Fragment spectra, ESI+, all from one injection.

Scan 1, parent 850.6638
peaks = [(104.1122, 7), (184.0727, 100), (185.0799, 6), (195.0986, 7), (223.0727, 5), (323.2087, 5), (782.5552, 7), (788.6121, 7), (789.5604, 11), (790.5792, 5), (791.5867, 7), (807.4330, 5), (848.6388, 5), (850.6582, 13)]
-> Likely the lipid PC O-42:5 (C50H92NO7P, [M+H]+). (p = 0.87). Eluted at 12.3 min.
Peak formulas, by exact mass: 850.6582: C50H93NO7P+ precursor; 223.0727: C8H16O5P+; 185.0799: C9H13O4+

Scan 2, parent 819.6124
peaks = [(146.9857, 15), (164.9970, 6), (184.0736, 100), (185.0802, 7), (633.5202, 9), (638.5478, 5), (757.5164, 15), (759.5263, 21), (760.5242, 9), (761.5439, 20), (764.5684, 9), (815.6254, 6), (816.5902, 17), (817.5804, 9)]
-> Tentatively the lipid PC O-40:7 (C48H84NO7P, [M+H]+). What was isolated is the M+1 isotope of that ion. (p = 0.55). Eluted at 12.8 min.

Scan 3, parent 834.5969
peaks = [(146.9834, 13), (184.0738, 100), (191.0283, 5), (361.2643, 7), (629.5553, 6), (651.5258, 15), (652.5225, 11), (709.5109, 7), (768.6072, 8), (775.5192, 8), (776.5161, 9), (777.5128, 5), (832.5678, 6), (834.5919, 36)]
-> Ion C48H85NO8P+, likely [M+H]+ of C48H84NO8P; structure open. Class: Glycerophospholipids. (p = 0.85). Eluted at 13.0 min.
Peak formulas, by exact mass: 834.5919: C48H85NO8P+ precursor; 776.5161: C44H75NO8P+ (loss of C4H10); 709.5109: C41H74O7P+; 146.9834: C4H4O4P+

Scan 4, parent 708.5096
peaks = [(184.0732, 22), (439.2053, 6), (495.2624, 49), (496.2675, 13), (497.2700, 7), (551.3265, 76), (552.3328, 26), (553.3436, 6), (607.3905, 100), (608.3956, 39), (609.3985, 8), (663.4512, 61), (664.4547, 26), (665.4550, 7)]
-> Mass differences fit C2H7N to 663.4512. Formula candidates: C37H76NO7P2+ (score 0.12, explains 90%). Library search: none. Eluted at 13.0 min.

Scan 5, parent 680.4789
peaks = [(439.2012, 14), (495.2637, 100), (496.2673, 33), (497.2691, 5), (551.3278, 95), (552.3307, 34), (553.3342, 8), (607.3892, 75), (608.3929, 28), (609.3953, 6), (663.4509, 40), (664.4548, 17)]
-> [M+NH4]+ of C42H63O4P; best candidate, uncertain: Tris(2,4-di-tert-butylphenyl)phosphate, CC(C)(C)c1ccc(OP(=O)(Oc2ccc(C(C)(C)C)cc2C(C)(C)C)Oc2ccc(C(C)(C)C)cc2C(C)(C)C)c(C(C)(C)C)c1. (p = 0.63). Eluted at 13.0 min.
Ranked candidates for C42H63O4P [M+NH4]+: 0.63 Tris(2,4-di-tert-butylphenyl)phosphate, CC(C)(C)c1ccc(OP(=O)(Oc2ccc(C(C)(C)C)cc2C(C)(C)C)Oc2ccc(C(C)(C)C)cc2C(C)(C)C)c(C(C)(C)C)c1; 0.37 not listed
Peak formulas, by exact mass: 663.4509: C42H64O4P+ (loss of NH3); 607.3892: C38H56O4P+ (loss of C4H11N); 551.3278: C34H48O4P+; 495.2637: C30H40O4P+; 439.2012: C26H32O4P+

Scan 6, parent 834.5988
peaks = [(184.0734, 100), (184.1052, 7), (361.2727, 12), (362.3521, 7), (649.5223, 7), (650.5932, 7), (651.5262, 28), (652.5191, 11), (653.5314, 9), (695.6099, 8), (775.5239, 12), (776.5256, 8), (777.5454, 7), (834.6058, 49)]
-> Ion C48H85NO8P+, likely [M+H]+ of C48H84NO8P; structure open. Class: Glycerophospholipids. (p = 0.96). Eluted at 12.9 min.
Peak formulas, by exact mass: 834.6058: C48H85NO8P+ precursor; 777.5454: C45H78O8P+ (loss of C3H7N); 776.5256: C44H75NO8P+ (loss of C4H10); 775.5239: C45H76O8P+ (loss of C3H9N); 361.2727: C23H37O3+

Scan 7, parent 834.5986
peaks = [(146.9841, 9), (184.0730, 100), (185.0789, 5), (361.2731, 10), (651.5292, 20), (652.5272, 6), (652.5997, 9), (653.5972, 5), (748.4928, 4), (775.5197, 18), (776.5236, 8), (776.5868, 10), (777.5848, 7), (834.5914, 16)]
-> Ion C48H85NO8P+, likely [M+H]+ of C48H84NO8P; structure open. Class: Glycerophospholipids. A better scan would help confirm this. (p = 0.91). Eluted at 13.2 min.
Peak formulas, by exact mass: 834.5914: C48H85NO8P+ precursor; 775.5197: C45H76O8P+ (loss of C3H9N); 748.4928: C42H71NO8P+ (loss of C6H14); 652.5997: C44H78NO2+; 361.2731: C23H37O3+; 146.9841: C4H4O4P+

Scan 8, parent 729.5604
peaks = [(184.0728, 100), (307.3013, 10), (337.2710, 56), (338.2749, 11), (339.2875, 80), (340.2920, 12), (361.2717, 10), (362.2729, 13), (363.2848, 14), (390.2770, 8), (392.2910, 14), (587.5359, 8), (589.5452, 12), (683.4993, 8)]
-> The ion is C41H79NO7P+. What was isolated is the M+1 isotope of that ion. (p = 0.96). Eluted at 13.2 min.

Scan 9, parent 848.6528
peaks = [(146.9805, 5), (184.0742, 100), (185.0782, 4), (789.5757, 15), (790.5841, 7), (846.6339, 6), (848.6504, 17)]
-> Tentative composition C48H92NNaO7P+. A better scan would help confirm this. (p = 0.78). Eluted at 13.2 min.
Peak formulas, by exact mass: 848.6504: C48H92NNaO7P+ precursor; 789.5757: C45H83NaO7P+ (loss of C3H9N); 146.9805: C2H5NaO4P+

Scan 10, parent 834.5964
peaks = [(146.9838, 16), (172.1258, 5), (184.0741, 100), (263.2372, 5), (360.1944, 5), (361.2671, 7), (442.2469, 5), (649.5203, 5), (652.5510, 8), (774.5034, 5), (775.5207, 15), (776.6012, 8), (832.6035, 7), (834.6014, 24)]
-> Ion C48H85NO8P+, likely [M+H]+ of C48H84NO8P; structure open. (p = 0.82). Eluted at 12.4 min.
Peak formulas, by exact mass: 834.6014: C48H85NO8P+ precursor; 775.5207: C45H76O8P+ (loss of C3H9N); 263.2372: C18H31O+; 146.9838: C4H4O4P+

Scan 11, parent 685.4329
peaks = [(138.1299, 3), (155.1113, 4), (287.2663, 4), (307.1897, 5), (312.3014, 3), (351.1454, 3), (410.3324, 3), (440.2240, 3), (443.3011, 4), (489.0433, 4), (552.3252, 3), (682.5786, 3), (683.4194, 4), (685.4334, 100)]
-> Tentative composition C42H63NaO4P+. A better scan would help confirm this. Eluted at 13.0 min.

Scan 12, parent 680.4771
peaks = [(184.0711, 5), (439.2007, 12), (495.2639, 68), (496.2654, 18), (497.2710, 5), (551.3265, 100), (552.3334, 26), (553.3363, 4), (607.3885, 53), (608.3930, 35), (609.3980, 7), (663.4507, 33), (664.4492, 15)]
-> [M+NH4]+ of C42H63O4P; best candidate, uncertain: Tris(2,4-di-tert-butylphenyl)phosphate, CC(C)(C)c1ccc(OP(=O)(Oc2ccc(C(C)(C)C)cc2C(C)(C)C)Oc2ccc(C(C)(C)C)cc2C(C)(C)C)c(C(C)(C)C)c1. Class: Organic phosphoric acids and derivatives. (p = 0.63). Eluted at 13.0 min.
Ranked candidates for C42H63O4P [M+NH4]+: 0.63 Tris(2,4-di-tert-butylphenyl)phosphate, CC(C)(C)c1ccc(OP(=O)(Oc2ccc(C(C)(C)C)cc2C(C)(C)C)Oc2ccc(C(C)(C)C)cc2C(C)(C)C)c(C(C)(C)C)c1; 0.37 not listed
Peak formulas, by exact mass: 664.4492: C41H63NO4P+ (loss of CH4); 663.4507: C42H64O4P+ (loss of NH3); 608.3930: C38H57O4P+•; 607.3885: C38H56O4P+ (loss of C4H11N); 552.3334: C34H49O4P+•; 551.3265: C34H48O4P+; 495.2639: C30H40O4P+; 439.2007: C26H32O4P+

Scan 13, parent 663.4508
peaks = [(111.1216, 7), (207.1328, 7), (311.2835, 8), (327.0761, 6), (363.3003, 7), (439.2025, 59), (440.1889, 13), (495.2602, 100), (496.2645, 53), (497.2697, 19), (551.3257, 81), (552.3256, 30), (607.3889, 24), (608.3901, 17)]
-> [M+H]+ of C42H63O4P; best candidate, uncertain: Tris(2,4-di-tert-butylphenyl)phosphate, CC(C)(C)c1ccc(OP(=O)(Oc2ccc(C(C)(C)C)cc2C(C)(C)C)Oc2ccc(C(C)(C)C)cc2C(C)(C)C)c(C(C)(C)C)c1. Some main peaks are unassigned, so the spectrum may be mixed. Eluted at 13.0 min.

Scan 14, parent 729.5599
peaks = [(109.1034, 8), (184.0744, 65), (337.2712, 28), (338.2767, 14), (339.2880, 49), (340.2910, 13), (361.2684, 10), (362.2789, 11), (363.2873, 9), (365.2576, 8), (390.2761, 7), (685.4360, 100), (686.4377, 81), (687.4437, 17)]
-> Tentative composition C41H79NO7P+. What was isolated is the M+1 isotope of that ion. Eluted at 13.0 min.

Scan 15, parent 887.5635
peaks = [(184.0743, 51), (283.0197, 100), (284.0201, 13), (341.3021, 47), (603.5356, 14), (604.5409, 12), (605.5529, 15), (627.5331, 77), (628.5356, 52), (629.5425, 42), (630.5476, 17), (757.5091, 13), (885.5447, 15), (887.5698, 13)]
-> No confident formula. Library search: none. Eluted at 13.3 min.

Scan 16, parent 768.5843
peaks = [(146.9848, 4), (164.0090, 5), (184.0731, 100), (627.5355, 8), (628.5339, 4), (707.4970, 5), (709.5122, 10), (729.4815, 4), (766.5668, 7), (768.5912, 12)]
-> Tentative composition C44H83NO7P+. (p = 0.88). Eluted at 13.0 min.
Peak formulas, by exact mass: 768.5912: C44H83NO7P+ precursor; 709.5122: C41H74O7P+ (loss of C3H9N); 627.5355: C41H71O4+; 146.9848: C4H4O4P+

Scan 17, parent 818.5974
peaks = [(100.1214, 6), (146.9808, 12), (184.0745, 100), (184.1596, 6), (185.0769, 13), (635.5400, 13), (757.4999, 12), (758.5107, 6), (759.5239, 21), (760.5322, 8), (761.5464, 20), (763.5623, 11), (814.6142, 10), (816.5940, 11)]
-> Likely the lipid PC O-40:7 (C48H84NO7P, [M+H]+). A better scan would help confirm this. (p = 0.73). Eluted at 12.3 min.
Peak formulas, by exact mass: 763.5623: C45H80O7P+ (loss of C3H5N); 761.5464: C45H78O7P+ (loss of C3H7N)

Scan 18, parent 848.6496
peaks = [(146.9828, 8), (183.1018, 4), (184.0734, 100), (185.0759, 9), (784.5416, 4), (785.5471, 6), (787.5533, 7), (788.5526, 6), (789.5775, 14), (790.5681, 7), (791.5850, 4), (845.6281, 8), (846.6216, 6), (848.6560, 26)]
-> Tentatively the lipid PC O-42:6 (C50H90NO7P, [M+H]+). A better scan would help confirm this. (p = 0.69). Eluted at 13.1 min.
Peak formulas, by exact mass: 848.6560: C50H91NO7P+ precursor; 790.5681: C46H81NO7P+ (loss of C4H10); 789.5775: C47H82O7P+ (loss of C3H9N); 183.1018: C10H15O3+; 146.9828: C4H4O4P+

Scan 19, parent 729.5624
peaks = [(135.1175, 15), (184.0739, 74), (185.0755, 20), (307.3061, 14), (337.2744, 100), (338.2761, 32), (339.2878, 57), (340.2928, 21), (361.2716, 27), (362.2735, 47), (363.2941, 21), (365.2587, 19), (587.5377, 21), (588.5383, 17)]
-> The ion is C41H79NO7P+. What was isolated is the M+1 isotope of that ion. (p = 0.90). Eluted at 12.2 min.

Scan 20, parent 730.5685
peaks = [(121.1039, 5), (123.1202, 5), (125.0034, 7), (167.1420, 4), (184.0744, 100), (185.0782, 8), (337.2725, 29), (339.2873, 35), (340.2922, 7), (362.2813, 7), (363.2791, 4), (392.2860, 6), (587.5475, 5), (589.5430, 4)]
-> Tentative composition C41H81NO7P+. (p = 0.58). Eluted at 12.7 min.
Peak formulas, by exact mass: 339.2873: C21H39O3+; 337.2725: C21H37O3+; 167.1420: C11H19O+

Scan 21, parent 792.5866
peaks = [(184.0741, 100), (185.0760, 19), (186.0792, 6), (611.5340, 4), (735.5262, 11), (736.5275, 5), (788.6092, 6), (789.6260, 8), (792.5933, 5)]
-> Ion C46H83NO7P+, likely [M+H]+ of C46H82NO7P; structure open. A better scan would help confirm this. (p = 0.83). Eluted at 12.2 min.
Peak formulas, by exact mass: 792.5933: C46H83NO7P+ precursor; 735.5262: C43H76O7P+ (loss of C3H7N)

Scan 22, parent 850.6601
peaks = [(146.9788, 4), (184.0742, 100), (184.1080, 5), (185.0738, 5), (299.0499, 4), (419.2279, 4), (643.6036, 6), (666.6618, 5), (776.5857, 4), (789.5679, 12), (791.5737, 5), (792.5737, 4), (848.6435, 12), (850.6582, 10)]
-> Lipid PC O-42:5 (C50H92NO7P, [M+H]+); chains and positions are not fixed. A better scan would help confirm this. (p = 0.92). Eluted at 12.3 min.
Peak formulas, by exact mass: 850.6582: C50H93NO7P+ precursor; 643.6036: C43H79O3+; 184.1080: C6H19NO3P+

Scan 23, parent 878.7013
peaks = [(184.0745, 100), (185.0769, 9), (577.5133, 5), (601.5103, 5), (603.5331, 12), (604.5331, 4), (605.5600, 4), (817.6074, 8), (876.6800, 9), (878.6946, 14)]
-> Likely the lipid PC O-44:5 (C52H96NO7P, [M+H]+). (p = 0.80). Eluted at 13.3 min.
Peak formulas, by exact mass: 878.6946: C52H97NO7P+ precursor; 603.5331: C39H71O4+

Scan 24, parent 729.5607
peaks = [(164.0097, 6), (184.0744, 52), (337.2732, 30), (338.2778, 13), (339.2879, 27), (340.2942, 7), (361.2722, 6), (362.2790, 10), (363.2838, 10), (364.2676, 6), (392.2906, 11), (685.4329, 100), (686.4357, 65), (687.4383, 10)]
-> Tentative composition C41H79NO7P+. What was isolated is the M+1 isotope of that ion. Eluted at 13.1 min.

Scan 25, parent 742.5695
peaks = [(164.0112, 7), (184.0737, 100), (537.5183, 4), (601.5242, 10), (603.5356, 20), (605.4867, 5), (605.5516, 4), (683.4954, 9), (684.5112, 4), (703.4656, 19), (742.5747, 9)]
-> Likely the lipid PC O-34:3 (C42H80NO7P, [M+H]+). (p = 0.78). Eluted at 12.5 min.
Peak formulas, by exact mass: 742.5747: C42H81NO7P+ precursor; 683.4954: C39H72O7P+ (loss of C3H9N); 605.5516: C39H73O4+; 603.5356: C39H71O4+; 164.0112: C4H7NO4P+

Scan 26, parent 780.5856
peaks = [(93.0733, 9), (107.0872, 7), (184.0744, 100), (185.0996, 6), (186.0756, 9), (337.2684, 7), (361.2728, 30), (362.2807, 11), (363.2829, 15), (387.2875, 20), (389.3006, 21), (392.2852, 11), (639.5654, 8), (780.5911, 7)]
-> Tentative composition C45H83NO7P+. Class: Glycerophospholipids. (p = 0.89). Eluted at 13.3 min.
Peak formulas, by exact mass: 780.5911: C45H83NO7P+ precursor; 639.5654: C43H75O3+; 387.2875: C25H39O3+; 361.2728: C23H37O3+; 186.0756: C8H12NO4+

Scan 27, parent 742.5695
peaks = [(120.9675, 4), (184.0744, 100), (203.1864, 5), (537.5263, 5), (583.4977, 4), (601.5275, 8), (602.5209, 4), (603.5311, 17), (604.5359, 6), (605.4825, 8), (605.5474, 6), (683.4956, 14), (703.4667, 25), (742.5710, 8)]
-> Likely the lipid PC O-34:3 (C42H80NO7P, [M+H]+). (p = 0.75). Eluted at 12.6 min.
Peak formulas, by exact mass: 742.5710: C42H81NO7P+ precursor; 683.4956: C39H72O7P+ (loss of C3H9N); 605.5474: C39H73O4+; 603.5311: C39H71O4+; 601.5275: C36H74O4P+; 120.9675: C2H2O4P+

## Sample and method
Organism or sample type: Homo sapiens
Mass spectrometer: maXis
Extract: ethyl acetate and methanol
Material: sputum
Clinical group: cystic fibrosis
Method: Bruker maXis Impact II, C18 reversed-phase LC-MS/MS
Data set: Longitudinal CF Sputum Samples
Accession: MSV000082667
